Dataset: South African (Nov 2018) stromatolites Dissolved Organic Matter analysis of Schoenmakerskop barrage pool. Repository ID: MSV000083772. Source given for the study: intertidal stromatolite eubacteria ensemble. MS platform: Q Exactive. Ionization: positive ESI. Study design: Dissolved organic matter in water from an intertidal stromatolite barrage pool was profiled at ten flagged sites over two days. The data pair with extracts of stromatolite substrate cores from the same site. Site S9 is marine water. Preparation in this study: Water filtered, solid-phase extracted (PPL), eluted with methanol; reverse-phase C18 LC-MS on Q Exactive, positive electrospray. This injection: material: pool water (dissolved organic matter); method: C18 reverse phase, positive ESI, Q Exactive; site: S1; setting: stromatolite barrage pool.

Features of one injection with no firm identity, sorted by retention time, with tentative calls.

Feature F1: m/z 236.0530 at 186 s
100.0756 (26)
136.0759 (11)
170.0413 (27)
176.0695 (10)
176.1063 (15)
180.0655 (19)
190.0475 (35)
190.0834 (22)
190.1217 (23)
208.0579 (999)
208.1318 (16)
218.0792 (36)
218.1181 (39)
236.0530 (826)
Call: Mass differences fit CO to 208.0579. Ranked ion formulas (unconfirmed): C9H11NNaO5+ (score 0.19, explains 53%). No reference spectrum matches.

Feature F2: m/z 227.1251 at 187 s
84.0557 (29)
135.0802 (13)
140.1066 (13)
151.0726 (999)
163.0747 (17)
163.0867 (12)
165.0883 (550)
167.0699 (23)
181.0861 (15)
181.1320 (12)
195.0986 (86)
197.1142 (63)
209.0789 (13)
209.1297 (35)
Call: No formula scored well. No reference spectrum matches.

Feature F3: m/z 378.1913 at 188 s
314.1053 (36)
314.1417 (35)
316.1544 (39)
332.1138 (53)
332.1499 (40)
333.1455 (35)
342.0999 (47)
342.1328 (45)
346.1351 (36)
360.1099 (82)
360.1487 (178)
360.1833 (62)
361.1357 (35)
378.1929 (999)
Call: Mass differences fit C2H6O to 332.1499. No formula scored well. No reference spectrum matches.

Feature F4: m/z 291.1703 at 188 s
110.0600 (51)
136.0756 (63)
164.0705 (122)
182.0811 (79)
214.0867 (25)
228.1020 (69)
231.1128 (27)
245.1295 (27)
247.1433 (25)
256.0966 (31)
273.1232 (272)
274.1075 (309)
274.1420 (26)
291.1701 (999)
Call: Low-mass fragments fit 136.0756 C8H10NO+, 110.0600 C6H8NO+. Often a marker: 136.0756 (tyrosine immonium); isomers are possible. No formula scored well. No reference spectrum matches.

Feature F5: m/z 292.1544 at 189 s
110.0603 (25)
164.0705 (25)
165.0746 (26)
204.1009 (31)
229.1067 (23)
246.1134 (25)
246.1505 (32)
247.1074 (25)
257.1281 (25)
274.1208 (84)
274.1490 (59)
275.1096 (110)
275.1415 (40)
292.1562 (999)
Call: Mass differences fit C2H6O to 246.1134. Low-mass fragments fit 110.0603 C6H8NO+. No formula scored well. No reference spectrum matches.

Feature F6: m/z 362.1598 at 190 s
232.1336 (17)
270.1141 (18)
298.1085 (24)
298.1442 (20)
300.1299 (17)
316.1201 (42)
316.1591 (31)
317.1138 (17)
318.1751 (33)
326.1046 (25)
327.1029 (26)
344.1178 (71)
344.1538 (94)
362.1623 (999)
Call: Mass differences fit CH2O2 + H2O to 298.1442. No formula scored well. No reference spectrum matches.

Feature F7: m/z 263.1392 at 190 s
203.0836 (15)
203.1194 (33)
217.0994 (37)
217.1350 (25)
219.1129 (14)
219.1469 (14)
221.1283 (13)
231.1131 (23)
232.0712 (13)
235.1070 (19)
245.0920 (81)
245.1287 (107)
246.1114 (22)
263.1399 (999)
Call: Composition C14H19N2O3+; not identified further.

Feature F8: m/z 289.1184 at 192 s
132.1019 (19)
133.1048 (10)
189.0658 (11) C10H9N2O2+
199.1228 (7) C13H15N2+ (loss of C2H2O4)
227.1184 (10) C14H15N2O+ (loss of CH2O3)
229.0977 (13) C13H13N2O2+ (loss of C2H4O2)
243.1129 (37) C14H15N2O2+ (loss of CH2O2)
245.1272 (39)
257.0920 (8) C14H13N2O3+ (loss of CH4O)
261.1232 (17) C14H17N2O3+ (loss of CO)
271.0737 (18)
271.1080 (105) C15H15N2O3+ (loss of H2O)
271.1441 (26)
289.1189 (999) C15H17N2O4+ precursor
Call: Likely formula C15H16N2O4 ([M+H]+, ion C15H17N2O4+).
Possible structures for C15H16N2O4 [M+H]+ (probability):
  0.27 Apaziquone, Cn1c(C=CCO)c(CO)c2c1C(=O)C=C(N1CC1)C2=O
  0.04 CC1=NC(=Cc2[nH]c(C)c(C(=O)O)c2C)C(C)=C1C(=O)O
  0.69 other
